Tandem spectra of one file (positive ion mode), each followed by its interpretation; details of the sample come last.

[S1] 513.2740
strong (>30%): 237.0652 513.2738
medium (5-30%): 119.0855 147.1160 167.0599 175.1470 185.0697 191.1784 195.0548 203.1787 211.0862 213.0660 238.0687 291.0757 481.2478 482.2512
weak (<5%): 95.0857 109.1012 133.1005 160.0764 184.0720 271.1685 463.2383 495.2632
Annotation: Losses from the precursor: CH4O to 481.2478. Small ions: 119.0855 C9H11+, 109.1012 C8H13+, 95.0857 C7H11+. Formula: undetermined. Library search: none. RT = 947 s

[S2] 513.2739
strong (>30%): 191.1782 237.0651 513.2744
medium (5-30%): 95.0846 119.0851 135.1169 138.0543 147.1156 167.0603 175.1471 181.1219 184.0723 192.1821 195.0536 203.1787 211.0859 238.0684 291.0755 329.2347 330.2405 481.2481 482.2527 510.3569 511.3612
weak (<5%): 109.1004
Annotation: Losses from the precursor: CH4O to 481.2481. Small ions: 135.1169 C10H15+, 119.0851 C9H11+. Formula: undetermined. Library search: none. RT = 950 s

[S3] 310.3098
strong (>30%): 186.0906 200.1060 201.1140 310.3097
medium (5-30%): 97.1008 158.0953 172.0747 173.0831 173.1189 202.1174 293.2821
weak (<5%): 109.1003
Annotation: Tentative composition C20H40NO+. A better scan would help confirm this. Some main peaks are unassigned, so the spectrum may be mixed. RT = 950 s

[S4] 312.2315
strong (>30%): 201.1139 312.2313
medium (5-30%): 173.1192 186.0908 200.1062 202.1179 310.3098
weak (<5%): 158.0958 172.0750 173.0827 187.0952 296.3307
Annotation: Ion C21H30NO+, likely [M+H]+ of C21H29NO; structure open. Estimated probability 0.90. RT = 951 s.
Structure candidates for C21H29NO [M+H]+, most likely first: Seco-pseudopteroxazole, CC(C)=CCCC(C)C1CCC(C)c2c1cc(C)c1ncoc21, p=0.10; other, p=0.90
Assigned peaks: 158.0958 C11H12N+ loss of C10H18O; 172.0750 C11H10NO+ loss of C10H20; 173.1192 C12H15N+•; 186.0908 C12H12NO+ loss of C9H18; 200.1062 C13H14NO+ loss of C8H16; 201.1139 C13H15NO+•; 312.2313 precursor

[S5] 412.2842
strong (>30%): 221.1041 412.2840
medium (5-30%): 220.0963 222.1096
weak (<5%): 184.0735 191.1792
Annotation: Tentative composition C26H38NO3+. Estimated probability 0.60. RT = 954 s.
Structure candidates for C26H37NO3 [M+H]+, most likely first: C=C1CCCC2C1(C)CCC(C)C2(C)CC1=C(O)C(N2CCCCC2)=CC(=O)C1=O (in silico), p=0.14; other, p=0.86
Assigned peaks: 220.0963 C12H14NO3+ loss of C14H24; 221.1041 C12H15NO3+•; 412.2840 precursor

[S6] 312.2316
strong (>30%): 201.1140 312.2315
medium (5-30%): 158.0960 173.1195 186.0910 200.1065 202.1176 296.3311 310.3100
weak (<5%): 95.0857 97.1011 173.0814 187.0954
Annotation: Ion C21H30NO+, likely [M+H]+ of C21H29NO; structure open. Estimated probability 0.90. RT = 955 s.
Structure candidates for C21H29NO [M+H]+, most likely first: Seco-pseudopteroxazole, CC(C)=CCCC(C)C1CCC(C)c2c1cc(C)c1ncoc21, p=0.10; other, p=0.90
Assigned peaks: 95.0857 C7H11+; 97.1011 C7H13+; 158.0960 C11H12N+ loss of C10H18O; 173.1195 C12H15N+•; 186.0910 C12H12NO+ loss of C9H18; 200.1065 C13H14NO+ loss of C8H16; 201.1140 C13H15NO+•; 312.2315 precursor

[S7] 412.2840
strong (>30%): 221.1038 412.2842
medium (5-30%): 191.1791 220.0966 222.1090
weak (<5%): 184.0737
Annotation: Tentative composition C26H38NO3+. Estimated probability 0.60. RT = 956 s.
Structure candidates for C26H37NO3 [M+H]+, most likely first: C=C1CCCC2C1(C)CCC(C)C2(C)CC1=C(O)C(N2CCCCC2)=CC(=O)C1=O (in silico), p=0.14; other, p=0.86
Assigned peaks: 220.0966 C12H14NO3+ loss of C14H24; 221.1038 C12H15NO3+•; 412.2842 precursor

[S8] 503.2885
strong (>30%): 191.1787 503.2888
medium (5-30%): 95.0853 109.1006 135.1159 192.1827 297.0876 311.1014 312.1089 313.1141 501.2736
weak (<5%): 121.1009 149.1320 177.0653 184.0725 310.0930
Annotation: Small ions: 149.1320 C11H17+, 121.1009 C9H13+, 95.0853 C7H11+. Tentative formulas, best first: C23H43N4O6S+ (score 0.09, explains 94%). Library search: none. RT = 957 s

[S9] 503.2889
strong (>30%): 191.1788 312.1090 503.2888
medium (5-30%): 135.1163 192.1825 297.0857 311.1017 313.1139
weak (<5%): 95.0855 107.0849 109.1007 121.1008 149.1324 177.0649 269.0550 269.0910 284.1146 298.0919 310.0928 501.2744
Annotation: Small ions: 149.1324 C11H17+, 135.1163 C10H15+, 121.1008 C9H13+, 109.1007 C8H13+, 95.0855 C7H11+. Formula: undetermined. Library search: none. RT = 958 s

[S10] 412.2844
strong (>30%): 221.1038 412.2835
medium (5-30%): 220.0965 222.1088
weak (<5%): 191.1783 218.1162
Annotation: Tentative composition C26H38NO3+. Estimated probability 0.60. RT = 959 s.
Structure candidates for C26H37NO3 [M+H]+, most likely first: C=C1CCCC2C1(C)CCC(C)C2(C)CC1=C(O)C(N2CCCCC2)=CC(=O)C1=O (in silico), p=0.14; other, p=0.86
Assigned peaks: 218.1162 C13H16NO2+ loss of C13H22O; 220.0965 C12H14NO3+ loss of C14H24; 221.1038 C12H15NO3+•; 412.2835 precursor

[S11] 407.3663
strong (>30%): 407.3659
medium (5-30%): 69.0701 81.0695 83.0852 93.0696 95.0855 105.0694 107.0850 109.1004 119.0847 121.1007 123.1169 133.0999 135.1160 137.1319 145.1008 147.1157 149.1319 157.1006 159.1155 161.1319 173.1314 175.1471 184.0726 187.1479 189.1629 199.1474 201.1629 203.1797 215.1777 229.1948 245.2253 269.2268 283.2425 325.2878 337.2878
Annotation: Small ions: 161.1319 C12H17+, 157.1006 C12H13+, 149.1319 C11H17+, 145.1008 C11H13+, 137.1319 C10H17+, 123.1169 C9H15+, 121.1007 C9H13+, 107.0850 C8H11+, 105.0694 C8H9+, 95.0855 C7H11+, 93.0696 C7H9+, 83.0852 C6H11+, 81.0695 C6H9+, 69.0701 C5H9+. Formula: undetermined. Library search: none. RT = 964 s

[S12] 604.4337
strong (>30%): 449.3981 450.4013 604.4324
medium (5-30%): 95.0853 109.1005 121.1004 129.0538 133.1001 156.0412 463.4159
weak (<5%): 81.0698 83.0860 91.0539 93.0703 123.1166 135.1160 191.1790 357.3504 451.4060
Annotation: Tentative composition C32H63NO7P+. Class: Glycerophospholipids. Estimated probability 0.84. RT = 964 s.
Assigned peaks: 81.0698 C6H9+; 83.0860 C6H11+; 91.0539 C7H7+; 93.0703 C7H9+; 95.0853 C7H11+; 109.1005 C8H13+; 121.1004 C9H13+; 123.1166 C9H15+; 129.0538 C6H9O3+; 133.1001 C10H13+; 135.1160 C10H15+; 156.0412 C3H11NO4P+; 357.3504 C26H45+; 449.3981 C29H53O3+ loss of C3H10NO4P; 463.4159 C30H55O3+ loss of C2H8NO4P; 604.4324 precursor

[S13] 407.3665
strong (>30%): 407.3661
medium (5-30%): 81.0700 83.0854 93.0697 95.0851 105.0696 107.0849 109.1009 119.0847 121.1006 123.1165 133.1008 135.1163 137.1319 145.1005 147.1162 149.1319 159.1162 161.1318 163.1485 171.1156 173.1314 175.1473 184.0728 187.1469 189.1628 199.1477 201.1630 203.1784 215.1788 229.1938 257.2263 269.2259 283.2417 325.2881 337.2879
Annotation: Tentative formulas, best first: C30H47+ (score 0.83, explains 94%). If C30H47+: main product ions: 337.2879 C25H37+, 325.2881 C24H37+, 283.2417 C21H31+, 269.2259 C20H29+, 257.2263 C19H29+, 229.1938 C17H25+, 215.1788 C16H23+, 203.1784 C15H23+, 201.1630 C15H21+, 199.1477 C15H19+, 189.1628 C14H21+, 187.1469 C14H19+, 175.1473 C13H19+, 173.1314 C13H17+, 171.1156 C13H15+, 163.1485 C12H19+, 161.1318 C12H17+, 159.1162 C12H15+, 149.1319 C11H17+, 147.1162 C11H15+, 145.1005 C11H13+, 137.1319 C10H17+, 135.1163 C10H15+, 133.1008 C10H13+, 123.1165 C9H15+, 121.1006 C9H13+, 119.0847 C9H11+, 109.1009 C8H13+, 107.0849 C8H11+, 105.0696 C8H9+, 95.0851 C7H11+, 93.0697 C7H9+, 83.0854 C6H11+, 81.0700 C6H9+. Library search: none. RT = 965 s

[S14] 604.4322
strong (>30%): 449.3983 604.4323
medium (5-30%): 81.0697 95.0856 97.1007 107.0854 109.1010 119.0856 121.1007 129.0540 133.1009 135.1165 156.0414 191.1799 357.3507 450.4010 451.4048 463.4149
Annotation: Ion C32H63NO7P+, likely [M+H]+ of C32H62NO7P; structure open. Class: Glycerophospholipids. Estimated probability 0.83. RT = 966 s.
Structure candidates for C32H62NO7P [M+H]+, most likely first: CCCCCCCCCCCCCCCCC=CCCC=CCCCC(=O)OCC(O)COP(=O)(O)OCCNC (in silico), p=0.18; other, p=0.82
Assigned peaks: 81.0697 C6H9+; 95.0856 C7H11+; 97.1007 C7H13+; 107.0854 C8H11+; 109.1010 C8H13+; 119.0856 C9H11+; 121.1007 C9H13+; 129.0540 C6H9O3+; 133.1009 C10H13+; 135.1165 C10H15+; 156.0414 C3H11NO4P+; 357.3507 C26H45+; 449.3983 C29H53O3+ loss of C3H10NO4P; 463.4149 C30H55O3+ loss of C2H8NO4P; 604.4323 precursor

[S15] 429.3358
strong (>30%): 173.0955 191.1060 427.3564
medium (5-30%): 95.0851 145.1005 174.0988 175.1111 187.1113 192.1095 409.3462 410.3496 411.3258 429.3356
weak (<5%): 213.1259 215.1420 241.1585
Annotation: Composition C28H45O3+; not identified further. Estimated probability 0.98. RT = 971 s.
Assigned peaks: 95.0851 C7H11+; 145.1005 C11H13+; 173.0955 C12H13O+; 175.1111 C12H15O+; 187.1113 C13H15O+; 191.1060 C12H15O2+; 213.1259 C15H17O+; 215.1420 C15H19O+; 241.1585 C17H21O+ loss of C11H24O2; 411.3258 C28H43O2+ loss of H2O; 429.3356 precursor

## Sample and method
Organism or sample type: Smenospongia (sponge)
This injection: material: frozen sponge tissue; setting: Florida Keys; method: C18 reversed phase, positive ESI, Bruker ImpactII Qq-TOF; extract: dichloromethane-methanol (1:1)
Study: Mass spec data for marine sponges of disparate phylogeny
